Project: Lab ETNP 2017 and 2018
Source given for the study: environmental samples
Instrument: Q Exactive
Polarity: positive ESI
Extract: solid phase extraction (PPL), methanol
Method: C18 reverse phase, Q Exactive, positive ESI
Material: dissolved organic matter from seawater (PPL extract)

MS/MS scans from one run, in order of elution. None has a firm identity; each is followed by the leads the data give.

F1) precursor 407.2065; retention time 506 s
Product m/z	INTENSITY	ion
407.2050	100	C22H31O7+ (precursor)
389.1938	26
375.1816	17	C21H27O6+
371.1842	19
357.1711	15	C21H25O5+
329.1756	21	C20H25O4+
315.1586	15	C19H23O4+
311.1643	16	C20H23O3+
283.1698	15	C19H23O2+
269.1540	19	C18H21O2+
241.1230	20	C16H17O2+
203.1067	16	C13H15O2+
173.0964	17	C12H13O+
147.0809	15	C10H11O+
135.0804	19	C9H11O+
133.1012	15	C10H13+
119.0855	18	C9H11+
95.0856	18	C7H11+
Call: Ion C22H31O7+, likely [M+H]+ of C22H30O7; structure open.

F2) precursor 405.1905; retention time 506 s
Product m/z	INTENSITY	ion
405.1894	100	C22H29O7+ (precursor)
387.2195	8
387.1768	14
373.1639	8
327.1959	8	C21H27O3+
327.1584	10
285.1485	8	C18H21O3+
281.1545	8	C19H21O2+
202.1228	17
187.1122	8	C13H15O+
157.1019	8	C12H13+
145.1018	9	C11H13+
133.1013	8	C10H13+
121.0651	8	C8H9O+
119.0856	9	C9H11+
109.0651	8	C7H9O+
107.0854	12	C8H11+
95.0494	8	C6H7O+
Call: Composition C22H29O7+; not identified further. This scan alone may not settle the call.

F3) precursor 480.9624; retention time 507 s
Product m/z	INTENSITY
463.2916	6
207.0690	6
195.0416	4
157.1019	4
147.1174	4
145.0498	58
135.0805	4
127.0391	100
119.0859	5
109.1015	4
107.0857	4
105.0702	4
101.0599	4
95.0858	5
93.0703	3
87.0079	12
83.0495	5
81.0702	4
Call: By mass alone: 145.0498 C6H9O4+, 127.0391 C6H7O3+, 119.0859 C9H11+, 87.0079 C3H3O3+, 83.0495 C5H7O+.

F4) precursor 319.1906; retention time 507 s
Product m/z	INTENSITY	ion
319.1906	100	C19H27O4+ (precursor)
301.1801	54	C19H25O3+
301.1437	26
287.1646	24	C18H23O3+
273.1841	28
273.1513	23
259.1703	22	C17H23O2+
259.1347	22
255.0120	23
250.0057	58
245.1544	23	C16H21O2+
241.1232	23	C16H17O2+
231.9953	64
213.1278	22	C15H17O+
199.1121	23	C14H15O+
171.1170	31	C13H15+
145.1015	27	C11H13+
119.0856	25	C9H11+
Call: Composition C19H27O4+; not identified further.

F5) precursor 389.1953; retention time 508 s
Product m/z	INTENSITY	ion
389.1949	100	C22H29O6+ (precursor)
371.2223	7
371.1831	12
357.1695	9	C21H25O5+
329.1751	8	C20H25O4+
325.1797	7	C21H25O3+
311.1653	11	C20H23O3+
173.0965	8	C12H13O+
161.0964	7	C11H13O+
159.1170	8	C12H15+
121.1011	8	C9H13+
119.0860	9	C9H11+
109.0649	7	C7H9O+
107.0857	10	C8H11+
95.0858	7	C7H11+
95.0493	7	C6H7O+
93.0700	8	C7H9+
81.0702	7	C6H9+
Call: Composition C22H29O6+; not identified further. This scan alone may not settle the call.

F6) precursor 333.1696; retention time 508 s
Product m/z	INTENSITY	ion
333.1688	100	C19H25O5+ (precursor)
315.1961	31
315.1591	26	C19H23O4+
297.1852	17
287.2005	13
287.1647	19	C18H23O3+
273.1493	19	C17H21O3+
269.1547	14	C18H21O2+
255.1382	19	C17H19O2+
227.1429	15	C16H19O+
213.1278	14	C15H17O+
199.1118	16	C14H15O+
171.1170	18	C13H15+
161.0964	14	C11H13O+
157.1012	17	C12H13+
133.1016	14	C10H13+
109.1014	16	C8H13+
107.0857	16	C8H11+
Call: Composition C19H25O5+; not identified further.

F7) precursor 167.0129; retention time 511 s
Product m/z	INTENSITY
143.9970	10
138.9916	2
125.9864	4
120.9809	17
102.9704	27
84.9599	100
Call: Likely inorganic or metal-containing ion.

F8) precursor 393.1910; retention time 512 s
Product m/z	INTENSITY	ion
393.1891	100	C21H29O7+ (precursor)
375.1785	24
319.1168	19
315.1599	26	C19H23O4+
297.1488	21	C19H21O3+
269.1535	24	C18H21O2+
255.1391	23	C17H19O2+
231.1367	19
159.1169	22	C12H15+
145.1013	22	C11H13+
135.0805	19	C9H11O+
133.1011	23	C10H13+
121.1014	19	C9H13+
119.0857	21	C9H11+
109.0648	18	C7H9O+
107.0857	20	C8H11+
95.0494	18	C6H7O+
83.0493	18	C5H7O+
Call: Ion C21H29O7+, likely [M+H]+ of C21H28O7; structure open.

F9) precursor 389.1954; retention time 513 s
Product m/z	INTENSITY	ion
389.1945	100	C22H29O6+ (precursor)
371.2225	9
371.1813	11
343.1903	11	C21H27O4+
311.1636	9	C20H23O3+
199.1115	8	C14H15O+
195.1167	7	C15H15+
171.1170	8	C13H15+
161.0964	7	C11H13O+
157.1014	9	C12H13+
149.0962	8	C10H13O+
147.0807	8	C10H11O+
145.1012	7	C11H13+
135.0805	8	C9H11O+
133.1011	12	C10H13+
121.0651	7	C8H9O+
119.0857	7	C9H11+
107.0856	11	C8H11+
Call: Tentative composition C22H29O6+.

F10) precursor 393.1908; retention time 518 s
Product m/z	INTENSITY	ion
393.1899	100	C21H29O7+ (precursor)
375.2175	17
375.1757	24
361.1647	20	C20H25O6+
329.1757	17	C20H25O4+
315.1585	17	C19H23O4+
269.1545	18	C18H21O2+
255.1374	21	C17H19O2+
145.1015	18	C11H13+
135.0809	18	C9H11O+
133.1011	20	C10H13+
131.0858	17	C10H11+
121.1012	20	C9H13+
119.0858	18	C9H11+
109.1014	18	C8H13+
109.0649	22	C7H9O+
107.0858	22	C8H11+
93.0700	17	C7H9+
Call: Ion C21H29O7+, likely [M+H]+ of C21H28O7; structure open.

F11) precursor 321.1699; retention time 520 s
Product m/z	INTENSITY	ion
321.1688	100	C18H25O5+ (precursor)
303.1959	32
303.1596	40	C18H23O4+
289.1438	29	C17H21O4+
275.1646	22	C17H23O3+
261.1482	32	C16H21O3+
257.1542	27	C17H21O2+
243.1385	31	C16H19O2+
201.1275	23	C14H17O+
187.1125	23	C13H15O+
173.0962	27	C12H13O+
159.1172	24	C12H15+
145.1016	26	C11H13+
135.0807	24	C9H11O+
133.1012	28	C10H13+
119.0857	27	C9H11+
109.0650	22	C7H9O+
107.0857	48	C8H11+
Call: Ion C18H25O5+, likely [M+H]+ of C18H24O5; structure open.

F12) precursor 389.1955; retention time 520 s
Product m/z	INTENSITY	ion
389.1944	100	C22H29O6+ (precursor)
371.2234	6
371.1844	10
357.1686	6
311.1645	9	C20H23O3+
297.1849	6	C20H25O2+
183.1169	7	C14H15+
173.0961	7	C12H13O+
159.1174	6	C12H15+
157.1015	7	C12H13+
145.1014	7	C11H13+
119.0857	9	C9H11+
109.0651	8	C7H9O+
105.0700	7	C8H9+
101.0423	11
95.0857	7	C7H11+
95.0493	7	C6H7O+
93.0701	7	C7H9+
Call: Composition C22H29O6+; not identified further. This scan alone may not settle the call.
Chance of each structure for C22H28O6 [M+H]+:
Quassin, COC1=CC(C)C2CC3OC(=O)CC4C(C)=C(OC)C(=O)C(C2(C)C1=O)C34C: 0.14
COC1=CC(C)C2CC3OC(=O)C=C4C(C)C5OCOC5C(C43C)C2(C)C1=O: 0.05
other: 0.81

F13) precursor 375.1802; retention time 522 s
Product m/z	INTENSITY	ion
375.1787	100	C21H27O6+ (precursor)
357.2077	14
357.1687	10
343.1536	11	C20H23O5+
329.1743	9	C20H25O4+
297.1487	10	C19H21O3+
283.1690	9	C19H23O2+
269.1541	9	C18H21O2+
223.1487	9	C17H19+
171.1176	9	C13H15+
159.1172	8	C12H15+
145.1014	9	C11H13+
135.0803	8	C9H11O+
133.1014	10	C10H13+
119.0857	11	C9H11+
109.0650	9	C7H9O+
107.0858	11	C8H11+
105.0700	9	C8H9+
Call: Tentative composition C21H27O6+.

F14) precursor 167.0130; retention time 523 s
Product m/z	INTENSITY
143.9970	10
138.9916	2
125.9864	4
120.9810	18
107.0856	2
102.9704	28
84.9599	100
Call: Likely inorganic or metal-containing ion.

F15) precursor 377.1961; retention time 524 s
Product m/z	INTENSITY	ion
377.1951	100	C21H29O6+ (precursor)
359.1837	29
345.1701	22	C20H25O5+
331.1898	16
327.1594	19	C20H23O4+
317.1753	19	C19H25O4+
313.1809	16	C20H25O3+
299.1648	21	C19H23O3+
281.1542	14	C19H21O2+
271.1705	14	C18H23O2+
257.1551	14
249.1455	16
171.1170	16	C13H15+
161.0963	18	C11H13O+
119.0857	14	C9H11+
107.0856	16	C8H11+
95.0858	17	C7H11+
95.0493	14	C6H7O+
Call: Ion C21H29O6+, likely [M+H]+ of C21H28O6; structure open.

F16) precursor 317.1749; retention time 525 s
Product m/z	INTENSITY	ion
317.1743	100	C19H25O4+ (precursor)
299.2011	19
299.1649	27	C19H23O3+
299.1292	13
285.1488	15	C18H21O3+
271.1696	21	C18H23O2+
257.1543	19	C17H21O2+
243.1381	15	C16H19O2+
197.1327	18	C15H17+
183.1173	16	C14H15+
173.0963	13	C12H13O+
171.1168	13	C13H15+
157.1012	15	C12H13+
145.1012	14	C11H13+
133.1014	13	C10H13+
121.1015	13	C9H13+
119.0853	12	C9H11+
107.0857	13	C8H11+
Call: Ion C19H25O4+, likely [M+H]+ of C19H24O4; structure open.

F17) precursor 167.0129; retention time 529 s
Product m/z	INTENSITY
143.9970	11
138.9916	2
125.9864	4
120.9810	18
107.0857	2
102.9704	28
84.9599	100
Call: Likely inorganic or metal-containing ion.

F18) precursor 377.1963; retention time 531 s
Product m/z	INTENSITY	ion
377.1949	100	C21H29O6+ (precursor)
359.1848	25	C21H27O5+
345.1720	18
331.1900	12	C20H27O4+
327.1591	15	C20H23O4+
317.1750	12	C19H25O4+
299.1643	16	C19H23O3+
285.1488	16	C18H21O3+
249.1466	30
239.1440	12	C17H19O+
197.1333	13	C15H17+
159.1168	13	C12H15+
133.1014	17	C10H13+
119.0856	15	C9H11+
109.1012	16	C8H13+
109.0652	14	C7H9O+
107.0857	15	C8H11+
95.0858	12	C7H11+
Call: Ion C21H29O6+, likely [M+H]+ of C21H28O6; structure open. Class: Prenol lipids.

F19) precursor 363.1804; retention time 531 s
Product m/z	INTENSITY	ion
363.1788	100	C20H27O6+ (precursor)
345.2069	18
345.1684	21
331.1846	16
331.1562	18
299.1651	16	C19H23O3+
285.1490	23	C18H21O3+
271.1674	17
257.1547	16	C17H21O2+
239.1439	16	C17H19O+
229.1224	15	C15H17O2+
173.0959	17	C12H13O+
171.1171	17	C13H15+
159.1170	16	C12H15+
135.0806	15	C9H11O+
133.1012	15	C10H13+
107.0857	18	C8H11+
95.0857	17	C7H11+
Call: Ion C20H27O6+, likely [M+H]+ of C20H26O6; structure open.

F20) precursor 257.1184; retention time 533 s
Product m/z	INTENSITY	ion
257.1184	93	C11H22NaO3S+ (precursor)
239.1068	3
207.1389	3
199.1327	3
197.1321	5
197.0963	3
183.1172	3
169.1227	6	C10H17O2+
169.1015	3
144.9932	100	C3H6NaO3S+
137.0964	4
121.1012	3
119.0857	3
109.1014	4
107.0856	3
95.0857	3
93.0703	3
81.0702	4
Call: Tentative composition C11H22NaO3S+.

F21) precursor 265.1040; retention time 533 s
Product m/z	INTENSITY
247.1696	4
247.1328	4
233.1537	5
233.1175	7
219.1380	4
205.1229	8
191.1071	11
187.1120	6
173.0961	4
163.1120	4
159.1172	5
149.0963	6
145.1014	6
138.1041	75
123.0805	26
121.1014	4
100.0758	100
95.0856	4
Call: Ranked ion formulas (unconfirmed): C10H21N2O2S2+, score 0.13. By mass alone: 149.0963 C10H13O+, 123.0805 C8H11O+, 100.0758 C5H10NO+.

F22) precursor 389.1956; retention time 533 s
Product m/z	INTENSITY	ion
389.1948	100	C22H29O6+ (precursor)
371.2217	9
371.1815	12
357.1742	10
329.1750	10	C20H25O4+
311.1649	7	C20H23O3+
297.1858	9	C20H25O2+
209.1330	8	C16H17+
187.1120	7	C13H15O+
171.1168	9	C13H15+
159.1170	8	C12H15+
157.1014	11	C12H13+
135.0807	7	C9H11O+
133.1019	7	C10H13+
121.1014	7	C9H13+
107.0858	8	C8H11+
105.0699	7	C8H9+
95.0857	8	C7H11+
Call: Tentative composition C22H29O6+.

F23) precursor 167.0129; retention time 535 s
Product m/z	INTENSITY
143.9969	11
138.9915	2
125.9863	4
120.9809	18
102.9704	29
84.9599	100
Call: Likely inorganic or metal-containing ion.

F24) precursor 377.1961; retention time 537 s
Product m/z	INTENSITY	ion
377.1947	100	C21H29O6+ (precursor)
359.1851	21	C21H27O5+
345.1703	20	C20H25O5+
327.1589	17	C20H23O4+
299.1653	19	C19H23O3+
285.1494	14	C18H21O3+
281.1535	13	C19H21O2+
249.1463	30
159.1178	13	C12H15+
157.1012	14	C12H13+
135.0803	17	C9H11O+
133.1012	15	C10H13+
121.1012	14	C9H13+
119.0858	20	C9H11+
109.1016	15	C8H13+
107.0857	18	C8H11+
105.0700	13	C8H9+
93.0700	13	C7H9+
Call: Ion C21H29O6+, likely [M+H]+ of C21H28O6; structure open. Class: Prenol lipids.

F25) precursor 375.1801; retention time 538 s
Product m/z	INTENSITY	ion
375.1786	100	C21H27O6+ (precursor)
357.2093	12
357.1665	11
343.1534	12
315.1597	9	C19H23O4+
301.8998	25
245.0788	32
171.1172	8	C13H15+
161.0964	9	C11H13O+
157.1015	8	C12H13+
131.0855	7	C10H11+
121.1014	8	C9H13+
119.0856	10	C9H11+
109.0649	10	C7H9O+
105.0700	7	C8H9+
95.0857	8	C7H11+
93.0701	7	C7H9+
81.0702	9	C6H9+
Call: Tentative composition C21H27O6+.
